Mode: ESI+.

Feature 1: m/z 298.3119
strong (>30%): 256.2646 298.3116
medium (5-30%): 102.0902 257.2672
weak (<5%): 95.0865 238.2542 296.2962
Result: Likely formula C19H39NO ([M+H]+, ion C19H40NO+). (p = 0.87). Observed at 8.7 min.
Fragment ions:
95.0865 = C7H11+
102.0902 = C5H12NO+
238.2542 = C16H32N+ loss of C3H8O
256.2646 = C16H34NO+ loss of C3H6
298.3116 = C19H40NO+ (precursor)

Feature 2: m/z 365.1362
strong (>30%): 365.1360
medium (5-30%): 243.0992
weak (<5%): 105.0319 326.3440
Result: Ion formula probably C20H22NaO5+. (p = 0.65). Observed at 9.4 min.

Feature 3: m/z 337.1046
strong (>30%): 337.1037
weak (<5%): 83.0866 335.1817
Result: Ion formula probably C18H18NaO5+. A better scan would help confirm this. (p = 0.69). Observed at 9.6 min.
Fragment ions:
83.0866 = C6H11+
337.1037 = C18H18NaO5+ (precursor)

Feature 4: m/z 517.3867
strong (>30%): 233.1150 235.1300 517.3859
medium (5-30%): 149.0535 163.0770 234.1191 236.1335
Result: Likely formula C30H54O5 ([M+Na]+, ion C30H54NaO5+). (p = 0.86). Observed at 9.8 min.
Fragment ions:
163.0770 = C10H11O2+
235.1300 = C12H20NaO3+
517.3859 = C30H54NaO5+ (precursor)

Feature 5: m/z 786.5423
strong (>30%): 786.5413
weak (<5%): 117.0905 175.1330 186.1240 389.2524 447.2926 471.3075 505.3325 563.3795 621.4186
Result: Probably PC O-36:6, C44H78NO7P, as [M+Na]+. Another ion of the same compound would help confirm this. (p = 0.77). Observed at 9.6 min.
Fragment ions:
117.0905 = C6H13O2+
175.1330 = C9H19O3+
186.1240 = C11H17NNa+
786.5413 = C44H78NNaO7P+ (precursor)

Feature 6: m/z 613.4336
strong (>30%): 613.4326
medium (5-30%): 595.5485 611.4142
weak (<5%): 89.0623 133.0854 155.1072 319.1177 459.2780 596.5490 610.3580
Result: Composition C32H62NaO9+; not identified further. Another ion of the same compound would help confirm this. Observed at 8.5 min.

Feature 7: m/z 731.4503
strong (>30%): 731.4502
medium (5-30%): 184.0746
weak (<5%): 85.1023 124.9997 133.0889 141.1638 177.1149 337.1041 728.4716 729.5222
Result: By mass alone: 141.1638 C10H21+, 85.1023 C6H13+. Observed at 8.7 min.

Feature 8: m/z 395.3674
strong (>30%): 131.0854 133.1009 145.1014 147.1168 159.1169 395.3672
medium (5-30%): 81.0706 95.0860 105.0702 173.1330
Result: Ion formula probably C29H47+. Likely class: Steroids and steroid derivatives. (p = 0.88). Observed at 9.3 min.
Possible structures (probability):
Ikshusterol, CCC(CCC(C)C1CCC2C3C(O)C=C4CC(O)CCC4(C)C3CCC12C)C(C)C as [M+H-2H2O]+ 0.19
Stigmast-4-ene-3,6-diol, CCC(CCC(C)C1CCC2C3CC(O)C4=CC(O)CCC4(C)C3CCC12C)C(C)C as [M+H-2H2O]+ 0.04
CCC(CCC(C)C1CCC2C3C=CC4=CC=CCC4(C)C3CCC12C)C(C)C as [M+H]+ 0.04
other 0.73
Fragment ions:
81.0706 = C6H9+
95.0860 = C7H11+
105.0702 = C8H9+
131.0854 = C10H11+
133.1009 = C10H13+
145.1014 = C11H13+
147.1168 = C11H15+
159.1169 = C12H15+
173.1330 = C13H17+
395.3672 = C29H47+ (precursor)

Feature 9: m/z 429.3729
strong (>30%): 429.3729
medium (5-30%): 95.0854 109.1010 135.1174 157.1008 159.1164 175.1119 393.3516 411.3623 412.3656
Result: Tentatively CCC(CCC(C)C1CCC2C3C(=O)C=C4CC(O)CCC4(C)C3CCC12C)C(C)C or a related isomer (C29H48O2, [M+H]+). Likely class: Steroids and steroid derivatives. (p = 0.51). Observed at 9.4 min.
Possible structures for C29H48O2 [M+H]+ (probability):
CCC(CCC(C)C1CCC2C3C(=O)C=C4CC(O)CCC4(C)C3CCC12C)C(C)C 0.24
6alpha-hydroxystigmast-4-en-3-one, CCC(CCC(C)C1CCC2C3CC(O)C4=CC(=O)CCC4(C)C3CCC12C)C(C)C 0.10
CCC(CCC(C)C1CCC2C3C(C=O)=C4CC(O)CCC4(C)C3CCC12C)C(C)C 0.05
other 0.61
Fragment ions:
95.0854 = C7H11+
109.1010 = C8H13+
135.1174 = C10H15+
157.1008 = C12H13+
159.1164 = C12H15+
175.1119 = C12H15O+
393.3516 = C29H45+ loss of 2 H2O
411.3623 = C29H47O+ loss of H2O
429.3729 = C29H49O2+ (precursor)

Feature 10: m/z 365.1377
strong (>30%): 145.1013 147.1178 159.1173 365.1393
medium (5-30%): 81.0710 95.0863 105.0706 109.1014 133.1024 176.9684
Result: Ion formula probably C22H21O5+. (p = 0.64). Observed at 8.8 min.
Fragment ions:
81.0710 = C6H9+
95.0863 = C7H11+
105.0706 = C8H9+
109.1014 = C8H13+
133.1024 = C10H13+
145.1013 = C11H13+
147.1178 = C11H15+
159.1173 = C12H15+
365.1393 = C22H21O5+ (precursor)

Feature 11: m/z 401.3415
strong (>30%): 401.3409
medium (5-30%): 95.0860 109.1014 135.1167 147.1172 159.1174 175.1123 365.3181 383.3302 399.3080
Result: Mass differences fit H2O to 383.3302, 2 H2O to 365.3181. By mass alone: 159.1174 C12H15+, 147.1172 C11H15+, 95.0860 C7H11+. Observed at 8.9 min.

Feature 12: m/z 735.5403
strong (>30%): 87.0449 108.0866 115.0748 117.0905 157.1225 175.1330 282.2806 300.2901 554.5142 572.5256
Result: Ion formula probably C42H76N2O6P+. (p = 0.76). Observed at 9.4 min.
Fragment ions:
87.0449 = C4H7O2+
115.0748 = C6H11O2+
117.0905 = C6H13O2+
157.1225 = C9H17O2+
175.1330 = C9H19O3+
282.2806 = C18H36NO+
300.2901 = C18H38NO2+

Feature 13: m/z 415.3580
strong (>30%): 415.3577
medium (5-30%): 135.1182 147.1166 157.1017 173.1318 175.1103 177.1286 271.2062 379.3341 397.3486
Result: Likely formula C28H46O2 ([M+H]+, ion C28H47O2+). A better scan would help confirm this. (p = 0.77). Observed at 9.2 min.
Possible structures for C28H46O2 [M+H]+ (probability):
CC(C)C(C)CCC(C)C1CCC2C3C(C=O)=C4CC(O)CCC4(C)C3CCC12C 0.16
CCC(CCCC1CCC2C3C(=O)C=C4CC(O)CCC4(C)C3CCC12C)C(C)C 0.09
CC(CCCC(C)(C)C)C1CCC2C3C(=O)C=C4CC(O)CCC4(C)C3CCC12C 0.07
7-Ketocampesterol, CC(C)C(C)CCC(C)C1CCC2C3C(=O)C=C4CC(O)CCC4(C)C3CCC12C 0.06
C=C1C(O)CC(=CC=C2CCCC3(C)C2CCC3C(C)CCCC(C)(C)C)CC1O 0.04
other 0.58
Fragment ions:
135.1182 = C10H15+
147.1166 = C11H15+
157.1017 = C12H13+
173.1318 = C13H17+
175.1103 = C12H15O+
177.1286 = C12H17O+
271.2062 = C19H27O+
379.3341 = C28H43+ loss of 2 H2O
397.3486 = C28H45O+ loss of H2O
415.3577 = C28H47O2+ (precursor)

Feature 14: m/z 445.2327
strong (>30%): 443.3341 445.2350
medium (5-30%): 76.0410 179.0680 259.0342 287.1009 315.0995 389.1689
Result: Ion formula probably C20H39NaO7P+. Observed at 9.5 min.

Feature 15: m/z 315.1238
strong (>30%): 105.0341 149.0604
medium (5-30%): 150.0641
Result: Likely Diethylene glycol dibenzoate, O=C(OCCOCCOC(=O)c1ccccc1)c1ccccc1 or a close isomer (C18H18O5, [M+H]+). (p = 0.89). Observed at 8.7 min.
Possible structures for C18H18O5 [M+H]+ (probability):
Diethylene glycol dibenzoate, O=C(OCCOCCOC(=O)c1ccccc1)c1ccccc1 0.42
other 0.58
Fragment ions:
105.0341 = C7H5O+
149.0604 = C9H9O2+

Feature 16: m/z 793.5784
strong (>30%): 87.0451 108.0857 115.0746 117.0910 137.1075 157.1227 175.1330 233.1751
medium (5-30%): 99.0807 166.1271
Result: Ion formula probably C46H82O8P+. Another ion of the same compound would help confirm this. (p = 0.55). Observed at 9.8 min.
Fragment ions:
87.0451 = C4H7O2+
99.0807 = C6H11O+
115.0746 = C6H11O2+
117.0910 = C6H13O2+
157.1227 = C9H17O2+
175.1330 = C9H19O3+
233.1751 = C12H25O4+

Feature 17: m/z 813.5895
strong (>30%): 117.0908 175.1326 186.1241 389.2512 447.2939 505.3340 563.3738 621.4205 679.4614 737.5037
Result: Unassigned. Observed at 9.8 min.

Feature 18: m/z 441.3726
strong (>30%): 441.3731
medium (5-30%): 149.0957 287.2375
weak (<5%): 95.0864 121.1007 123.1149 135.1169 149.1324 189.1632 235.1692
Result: [M+H]+ of C30H48O2, probably 11-oxo-alpha-amyrin, CC1CCC2(C)CCC3(C)C(=CC(=O)C4C5(C)CCC(O)C(C)(C)C5CCC43C)C2C1C. Likely class: Prenol lipids. (p = 0.70). Observed at 9.0 min.
Possible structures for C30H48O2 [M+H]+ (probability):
11-oxo-alpha-amyrin, CC1CCC2(C)CCC3(C)C(=CC(=O)C4C5(C)CCC(O)C(C)(C)C5CCC43C)C2C1C 0.70
11-oxo-beta-amyrin, CC1(C)CCC2(C)CCC3(C)C(=CC(=O)C4C5(C)CCC(O)C(C)(C)C5CCC43C)C2C1 0.16
other 0.14
Fragment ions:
95.0864 = C7H11+
121.1007 = C9H13+
135.1169 = C10H15+
149.0957 = C10H13O+
149.1324 = C11H17+
189.1632 = C14H21+
235.1692 = C15H23O2+
287.2375 = C20H31O+
441.3731 = C30H49O2+ (precursor)

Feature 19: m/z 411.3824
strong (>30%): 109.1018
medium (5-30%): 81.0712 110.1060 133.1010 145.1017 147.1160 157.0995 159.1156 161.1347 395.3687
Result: Likely formula C26H50O3 ([M+H]+, ion C26H51O3+). A better scan would help confirm this. (p = 0.86). Observed at 9.3 min.
Fragment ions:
81.0712 = C6H9+
109.1018 = C8H13+
133.1010 = C10H13+
145.1017 = C11H13+
147.1160 = C11H15+
159.1156 = C12H15+

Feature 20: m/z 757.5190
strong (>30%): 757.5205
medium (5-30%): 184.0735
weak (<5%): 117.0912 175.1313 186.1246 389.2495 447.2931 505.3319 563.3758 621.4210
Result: Ion formula probably C42H75N2NaO6P+. Another ion of the same compound would help confirm this. (p = 0.78). Observed at 9.4 min.
Fragment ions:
117.0912 = C6H13O2+
175.1313 = C9H19O3+
186.1246 = C11H17NNa+
447.2931 = C20H45N2NaO5P+
757.5205 = C42H75N2NaO6P+ (precursor)

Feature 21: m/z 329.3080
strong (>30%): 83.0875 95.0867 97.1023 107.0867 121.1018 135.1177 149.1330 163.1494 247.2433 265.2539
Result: Tentatively ethyl 9-hydroxyoctadecanoate, CCCCCCCCCC(O)CCCCCCCC(=O)OCC or a related isomer (C20H40O3, [M+H]+). (p = 0.51). Observed at 8.5 min.
Possible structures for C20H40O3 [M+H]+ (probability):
ethyl 18-hydroxyoctadecanoate, CCOC(=O)CCCCCCCCCCCCCCCCCO 0.07
ethyl 12-hydroxyoctadecanoate, CCCCCCC(O)CCCCCCCCCCC(=O)OCC 0.05
ethyl 10-hydroxyoctadecanoate, CCCCCCCCC(O)CCCCCCCCC(=O)OCC 0.03
ethyl 9-hydroxyoctadecanoate, CCCCCCCCCC(O)CCCCCCCC(=O)OCC 0.03
other 0.82
Fragment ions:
95.0867 = C7H11+
97.1023 = C7H13+
107.0867 = C8H11+
121.1018 = C9H13+
135.1177 = C10H15+
149.1330 = C11H17+
163.1494 = C12H19+
247.2433 = C18H31+ loss of C2H10O3
265.2539 = C18H33O+ loss of C2H8O2

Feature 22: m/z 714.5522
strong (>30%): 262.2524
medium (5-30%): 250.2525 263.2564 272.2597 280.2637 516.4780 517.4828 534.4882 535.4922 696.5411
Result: Tentatively the lipid HexCer 34:2;O3 (C40H75NO9, [M+H]+). (p = 0.53). Observed at 9.5 min.
Fragment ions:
250.2525 = C17H32N+
262.2524 = C18H32N+
272.2597 = C16H34NO2+
280.2637 = C18H34NO+
516.4780 = C34H62NO2+
534.4882 = C34H64NO3+
696.5411 = C40H74NO8+ loss of H2O

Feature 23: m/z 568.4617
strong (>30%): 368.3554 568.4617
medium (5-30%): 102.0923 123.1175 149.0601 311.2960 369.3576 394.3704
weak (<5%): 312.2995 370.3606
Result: Likely formula C33H61NO6 ([M+H]+, ion C33H62NO6+). (p = 0.87). Observed at 8.7 min.
Possible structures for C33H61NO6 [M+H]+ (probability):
CCCCCCCCCCCCCCCCCC(=O)OCCN1C(C)(C)CC(OC(=O)CCC(=O)O)CC1(C)C (in silico) 0.22
other 0.78
Fragment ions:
102.0923 = C5H12NO+
123.1175 = C9H15+
149.0601 = C9H9O2+
311.2960 = C20H39O2+
368.3554 = C23H46NO2+
394.3704 = C25H48NO2+
568.4617 = C33H62NO6+ (precursor)

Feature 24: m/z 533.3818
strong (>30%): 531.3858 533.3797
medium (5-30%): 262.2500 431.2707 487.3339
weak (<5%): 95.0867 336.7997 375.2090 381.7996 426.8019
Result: Ion formula probably C30H54NaO6+. Another ion of the same compound would help confirm this. Observed at 9.5 min.

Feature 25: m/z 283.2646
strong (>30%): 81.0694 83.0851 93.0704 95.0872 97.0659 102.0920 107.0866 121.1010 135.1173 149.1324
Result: Likely formula C18H34O2 ([M+H]+, ion C18H35O2+). (p = 0.82). Observed at 8.6 min.
Fragment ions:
81.0694 = C6H9+
83.0851 = C6H11+
93.0704 = C7H9+
95.0872 = C7H11+
97.0659 = C6H9O+
107.0866 = C8H11+
121.1010 = C9H13+
135.1173 = C10H15+
149.1324 = C11H17+

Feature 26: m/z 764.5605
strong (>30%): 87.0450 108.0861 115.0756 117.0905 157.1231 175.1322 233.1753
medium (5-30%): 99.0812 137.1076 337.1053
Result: Probably PC O-36:6, C44H78NO7P, as [M+H]+. A better scan would help confirm this. (p = 0.72). Observed at 9.6 min.
Fragment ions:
87.0450 = C4H7O2+
99.0812 = C6H11O+
115.0756 = C6H11O2+
117.0905 = C6H13O2+
157.1231 = C9H17O2+
175.1322 = C9H19O3+
233.1753 = C12H25O4+

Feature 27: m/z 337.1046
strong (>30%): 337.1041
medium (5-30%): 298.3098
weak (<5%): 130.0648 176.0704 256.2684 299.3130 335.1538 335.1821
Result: Ion formula probably C18H18NaO5+. A better scan would help confirm this. Observed at 9.1 min.

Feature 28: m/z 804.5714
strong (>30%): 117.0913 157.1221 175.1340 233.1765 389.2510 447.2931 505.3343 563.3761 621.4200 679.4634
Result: Not annotated. Observed at 9.8 min.

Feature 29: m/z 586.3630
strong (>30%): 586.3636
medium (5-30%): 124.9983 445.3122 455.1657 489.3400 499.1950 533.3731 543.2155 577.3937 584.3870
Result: Unknown. Observed at 8.5 min.

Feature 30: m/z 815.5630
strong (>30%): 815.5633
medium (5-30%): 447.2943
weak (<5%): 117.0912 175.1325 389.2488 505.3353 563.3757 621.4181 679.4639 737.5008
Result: Ion formula probably C46H81NaO8P+. Another ion of the same compound would help confirm this. (p = 0.54). Observed at 9.8 min.
Fragment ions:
117.0912 = C6H13O2+
175.1325 = C9H19O3+
815.5633 = C46H81NaO8P+ (precursor)

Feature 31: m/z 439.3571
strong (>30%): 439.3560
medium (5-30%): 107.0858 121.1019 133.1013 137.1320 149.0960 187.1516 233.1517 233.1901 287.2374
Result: Likely formula C30H46O2 ([M+H]+, ion C30H47O2+). Likely class: Prenol lipids. (p = 0.82). Observed at 9.1 min.
Possible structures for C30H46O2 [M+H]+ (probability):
Olean-12-ene-3,11-dione, CC1(C)CCC2(C)CCC3(C)C(=CC(=O)C4C5(C)CCC(=O)C(C)(C)C5CCC43C)C2C1 0.16
CC1CCC2(C)CCC3(C)C(=CC(=O)C4C5(C)CCC(=O)C(C)(C)C5CCC43C)C2C1C 0.12
CC1(CO)CCC2(C)CCC3(C)C(=CC(=O)C4C5(C)CC=CC(C)(C)C5CCC43C)C2C1 0.05
other 0.67
Fragment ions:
107.0858 = C8H11+
121.1019 = C9H13+
133.1013 = C10H13+
137.1320 = C10H17+
149.0960 = C10H13O+
233.1517 = C15H21O2+
233.1901 = C16H25O+
287.2374 = C20H31O+
439.3560 = C30H47O2+ (precursor)

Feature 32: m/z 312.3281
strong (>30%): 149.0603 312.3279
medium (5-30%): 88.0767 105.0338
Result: Composition C20H42NO+; not identified further. A better scan would help confirm this. Observed at 8.9 min.

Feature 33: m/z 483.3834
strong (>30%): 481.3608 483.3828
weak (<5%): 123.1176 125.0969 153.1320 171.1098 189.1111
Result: Ion formula probably C30H52NaO3+. A better scan would help confirm this. Observed at 8.6 min.

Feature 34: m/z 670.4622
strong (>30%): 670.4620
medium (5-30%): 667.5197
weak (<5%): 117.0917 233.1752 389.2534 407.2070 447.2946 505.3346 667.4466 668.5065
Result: Unknown. Observed at 8.8 min.

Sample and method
Organism: Homo sapiens
Mass spectrometer: maXis
Preparation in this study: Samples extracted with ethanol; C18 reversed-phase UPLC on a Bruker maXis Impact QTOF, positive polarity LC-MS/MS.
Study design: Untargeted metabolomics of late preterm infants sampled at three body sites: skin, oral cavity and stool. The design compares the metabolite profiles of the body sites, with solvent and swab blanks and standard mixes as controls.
Method: C18 RP-UPLC maXis Impact positive mode
Clinical group: healthy late preterm infant
Material: feces
Tags: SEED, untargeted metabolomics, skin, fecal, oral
